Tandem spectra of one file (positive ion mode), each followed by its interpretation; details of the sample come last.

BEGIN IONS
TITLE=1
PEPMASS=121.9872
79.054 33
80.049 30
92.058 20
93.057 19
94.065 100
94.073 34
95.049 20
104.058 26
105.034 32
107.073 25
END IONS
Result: Unknown. tR 7.1 min.

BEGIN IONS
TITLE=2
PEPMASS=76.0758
55.776 3
56.212 3
58.029 11
58.065 100 C3H8N+ (loss of H2O)
59.049 42 C3H7O+ (loss of NH3)
62.389 3
62.690 3
76.076 46 C3H10NO+ precursor
END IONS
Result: Ion C3H10NO+, likely [M+H]+ of C3H9NO; structure open. (p = 0.98). tR 6.7 min.
Ranked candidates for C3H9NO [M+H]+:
Alaninol, CC(N)CO 0.34
3-Amino-1-propanol, NCCCO 0.06
1-Amino-2-propanol, CC(O)CN 0.04
something else 0.56

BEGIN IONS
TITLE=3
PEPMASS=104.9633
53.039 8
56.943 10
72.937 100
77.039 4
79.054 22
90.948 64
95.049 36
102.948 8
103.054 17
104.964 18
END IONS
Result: Likely iron adduct ion: FeCH5O2+. (p = 0.97). tR 7.0 min.

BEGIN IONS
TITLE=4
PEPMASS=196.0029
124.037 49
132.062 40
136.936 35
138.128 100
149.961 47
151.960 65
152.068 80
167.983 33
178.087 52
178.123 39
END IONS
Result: Reads as inorganic or metal-containing ion. This scan alone may not settle the call. (p = 0.78). tR 6.9 min.

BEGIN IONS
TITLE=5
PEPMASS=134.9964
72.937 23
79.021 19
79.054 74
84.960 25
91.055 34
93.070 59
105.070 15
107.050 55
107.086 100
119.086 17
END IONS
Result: Not annotated. tR 6.9 min.

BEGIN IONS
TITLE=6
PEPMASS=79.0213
61.011 22 C2H5S+ (loss of H2O)
62.019 6
62.990 2
63.998 66
79.021 100 C2H7OS+ precursor
END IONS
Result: [M+H]+ of C2H6OS: Dimethyl sulfoxide, C[S+](C)[O-]. (p = 0.90). tR 7.1 min.
Ranked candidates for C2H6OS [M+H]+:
Dimethyl sulfoxide, C[S+](C)[O-] 0.90
something else 0.10

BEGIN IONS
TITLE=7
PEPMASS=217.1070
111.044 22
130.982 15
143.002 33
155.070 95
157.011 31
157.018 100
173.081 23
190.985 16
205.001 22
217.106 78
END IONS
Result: Ion formula C10H17O5+; adduct and structure open. This scan alone may not settle the call. tR 7.1 min.

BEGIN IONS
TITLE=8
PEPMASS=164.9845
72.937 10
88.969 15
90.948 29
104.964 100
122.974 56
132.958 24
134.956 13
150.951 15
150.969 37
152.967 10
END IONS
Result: Reads as inorganic or metal-containing ion. (p = 0.80). tR 7.0 min.

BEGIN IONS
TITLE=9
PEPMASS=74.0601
56.050 33 C3H6N+ (loss of H2O)
57.034 6 C3H5O+ (loss of NH3)
57.070 5
59.037 2
74.060 100 C3H8NO+ precursor
END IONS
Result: Ion C3H8NO+, likely [M+H]+ of C3H7NO; structure open. (p = 0.92). tR 6.8 min.
Ranked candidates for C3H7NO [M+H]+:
Aminoacetone, CC(=O)CN 0.51
something else 0.49

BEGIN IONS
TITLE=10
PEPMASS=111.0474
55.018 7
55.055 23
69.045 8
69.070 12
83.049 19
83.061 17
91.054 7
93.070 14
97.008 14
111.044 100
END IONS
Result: Not annotated. tR 7.0 min.

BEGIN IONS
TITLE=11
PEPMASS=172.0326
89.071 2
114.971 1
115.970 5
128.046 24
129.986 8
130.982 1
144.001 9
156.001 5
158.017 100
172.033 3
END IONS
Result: Reads as metal adduct ion. (p = 0.56). tR 7.0 min.

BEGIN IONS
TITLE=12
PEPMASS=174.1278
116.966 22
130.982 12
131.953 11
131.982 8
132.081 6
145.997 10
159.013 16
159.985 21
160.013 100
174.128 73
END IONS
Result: Ion formula probably C12H16N+. The call may need more than this one scan. Some main peaks are unassigned, so the spectrum may be mixed. tR 7.1 min.

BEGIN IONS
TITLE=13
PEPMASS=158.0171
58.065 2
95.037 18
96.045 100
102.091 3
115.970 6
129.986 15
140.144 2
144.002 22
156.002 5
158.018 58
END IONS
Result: Neutral losses: C2H4 to 129.986. tR 6.9 min.

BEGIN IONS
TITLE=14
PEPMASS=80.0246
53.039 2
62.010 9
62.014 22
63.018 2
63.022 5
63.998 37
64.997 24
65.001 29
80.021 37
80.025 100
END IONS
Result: Ion formula C2H7OS+; adduct and structure open. The selected precursor is its M+1 isotope peak. tR 6.8 min.

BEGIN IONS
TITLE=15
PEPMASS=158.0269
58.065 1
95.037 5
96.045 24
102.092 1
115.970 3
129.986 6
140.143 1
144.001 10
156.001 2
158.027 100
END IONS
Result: Small ions: 96.045 C5H6NO+. tR 6.7 min.

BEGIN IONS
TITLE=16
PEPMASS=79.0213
61.011 22 C2H5S+ (loss of H2O)
62.019 5
62.990 2
63.998 65
79.021 100 C2H7OS+ precursor
END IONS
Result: [M+H]+ of C2H6OS: Dimethyl sulfoxide, C[S+](C)[O-]. (p = 0.90). tR 6.8 min.
Ranked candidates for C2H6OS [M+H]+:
Dimethyl sulfoxide, C[S+](C)[O-] 0.90
something else 0.10

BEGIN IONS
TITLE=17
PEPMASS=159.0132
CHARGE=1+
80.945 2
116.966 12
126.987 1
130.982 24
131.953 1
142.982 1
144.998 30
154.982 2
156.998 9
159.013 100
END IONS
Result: Reads as inorganic or metal-containing ion. This scan alone may not settle the call. (p = 0.78). tR 7.0 min.

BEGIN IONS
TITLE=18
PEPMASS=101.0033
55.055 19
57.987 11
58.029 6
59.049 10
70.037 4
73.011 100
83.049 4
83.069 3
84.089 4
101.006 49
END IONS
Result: Ion formula probably C2H6NaOS+. This ion alone may not settle the call. tR 7.0 min.

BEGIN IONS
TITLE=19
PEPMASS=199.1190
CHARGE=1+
71.061 5 C3H7N2+
72.045 2
74.097 23 C4H12N+
85.076 14 C4H9N2+
100.076 7 C5H10NO+ (loss of C3H5N3O)
142.098 100 C6H12N3O+ (loss of C2H3NO)
166.996 2
184.993 3
185.006 3
199.120 10 C8H15N4O2+ precursor
END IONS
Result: Tentatively Mebicar, CN1C(=O)N(C)C2C1N(C)C(=O)N2C (C8H14N4O2, [M+H]+). (p = 0.70). tR 6.7 min.
Ranked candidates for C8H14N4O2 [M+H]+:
Mebicar, CN1C(=O)N(C)C2C1N(C)C(=O)N2C 0.70
something else 0.30

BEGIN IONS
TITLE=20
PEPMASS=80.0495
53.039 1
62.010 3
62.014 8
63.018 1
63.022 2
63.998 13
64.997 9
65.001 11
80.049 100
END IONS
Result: Ion formula probably C5H6N+. tR 6.7 min.

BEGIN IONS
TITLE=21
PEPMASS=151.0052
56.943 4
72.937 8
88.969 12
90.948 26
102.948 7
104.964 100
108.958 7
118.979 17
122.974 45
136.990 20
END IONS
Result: Reads as inorganic or metal-containing ion. (p = 0.80). tR 6.8 min.

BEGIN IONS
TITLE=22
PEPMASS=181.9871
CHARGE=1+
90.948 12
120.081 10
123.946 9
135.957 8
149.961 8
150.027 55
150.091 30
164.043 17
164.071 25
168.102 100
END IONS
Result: Likely iron adduct ion: FeC3H10O5+. This scan alone may not settle the call. (p = 0.95). tR 7.2 min.

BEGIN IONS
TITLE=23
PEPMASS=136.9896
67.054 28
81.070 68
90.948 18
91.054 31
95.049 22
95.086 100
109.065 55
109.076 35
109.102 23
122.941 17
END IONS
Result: Likely iron adduct ion: FeC2H9O3+. This scan alone may not settle the call. (p = 0.95). tR 6.7 min.

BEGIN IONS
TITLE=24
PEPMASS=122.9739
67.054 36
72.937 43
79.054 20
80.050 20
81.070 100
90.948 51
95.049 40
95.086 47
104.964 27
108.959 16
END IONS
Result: Neutral losses: H2O to 104.964, CH4O to 90.948. tR 6.9 min.

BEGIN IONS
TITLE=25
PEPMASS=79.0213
61.011 21 C2H5S+ (loss of H2O)
62.019 5
62.990 2
63.998 66
79.021 100 C2H7OS+ precursor
END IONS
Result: [M+H]+ of C2H6OS: Dimethyl sulfoxide, C[S+](C)[O-]. (p = 0.90). tR 6.9 min.
Ranked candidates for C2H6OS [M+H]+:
Dimethyl sulfoxide, C[S+](C)[O-] 0.90
something else 0.10

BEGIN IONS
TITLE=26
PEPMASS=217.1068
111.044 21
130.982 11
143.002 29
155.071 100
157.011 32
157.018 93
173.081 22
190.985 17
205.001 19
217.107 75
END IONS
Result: Ion formula C10H17O5+; adduct and structure open. This scan alone may not settle the call. tR 6.8 min.

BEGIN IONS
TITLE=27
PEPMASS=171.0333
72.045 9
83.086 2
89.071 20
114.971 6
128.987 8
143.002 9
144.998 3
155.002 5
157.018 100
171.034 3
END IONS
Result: Likely calcium adduct ion: CaC7H10NNa+. (p = 0.72). tR 6.8 min.

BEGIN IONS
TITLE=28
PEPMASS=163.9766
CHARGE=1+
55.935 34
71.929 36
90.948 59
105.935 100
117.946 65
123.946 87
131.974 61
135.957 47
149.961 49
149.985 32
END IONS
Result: Reads as inorganic or metal-containing ion. (p = 0.80). tR 7.1 min.

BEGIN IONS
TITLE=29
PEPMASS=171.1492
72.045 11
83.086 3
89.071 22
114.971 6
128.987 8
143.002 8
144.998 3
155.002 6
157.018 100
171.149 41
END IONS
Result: Ion formula probably C9H19N2O+. Some main peaks are unassigned, so the spectrum may be mixed. tR 7.0 min.

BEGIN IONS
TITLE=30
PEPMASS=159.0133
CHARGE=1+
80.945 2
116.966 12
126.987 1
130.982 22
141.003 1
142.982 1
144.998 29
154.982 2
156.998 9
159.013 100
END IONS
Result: Reads as inorganic or metal-containing ion. This scan alone may not settle the call. (p = 0.78). tR 6.7 min.

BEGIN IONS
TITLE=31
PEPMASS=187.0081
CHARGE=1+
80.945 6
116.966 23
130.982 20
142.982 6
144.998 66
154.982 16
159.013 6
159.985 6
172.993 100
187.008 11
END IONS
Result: Neutral losses: CH4O to 154.982, C2H2O to 144.998. tR 6.8 min.

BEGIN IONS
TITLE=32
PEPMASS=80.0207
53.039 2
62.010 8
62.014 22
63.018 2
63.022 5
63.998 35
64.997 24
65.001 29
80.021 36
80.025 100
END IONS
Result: Neutral losses: H2O to 62.010. tR 6.9 min.

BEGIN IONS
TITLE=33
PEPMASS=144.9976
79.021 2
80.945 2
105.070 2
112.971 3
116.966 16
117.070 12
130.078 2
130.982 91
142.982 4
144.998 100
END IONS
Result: Reads as inorganic or metal-containing ion. (p = 0.80). tR 6.8 min.

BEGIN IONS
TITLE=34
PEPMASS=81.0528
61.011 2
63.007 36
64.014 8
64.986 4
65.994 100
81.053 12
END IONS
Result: Ion formula probably C5H6N+. The selected precursor is its M+1 isotope peak. tR 6.7 min.

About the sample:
Instrument: Q Exactive HF
Extract: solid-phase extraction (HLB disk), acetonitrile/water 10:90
Method: LC-HRMS Q Exactive HF, positive mode
Material: river surface water
Setting: river, Luxembourg monitoring
Title: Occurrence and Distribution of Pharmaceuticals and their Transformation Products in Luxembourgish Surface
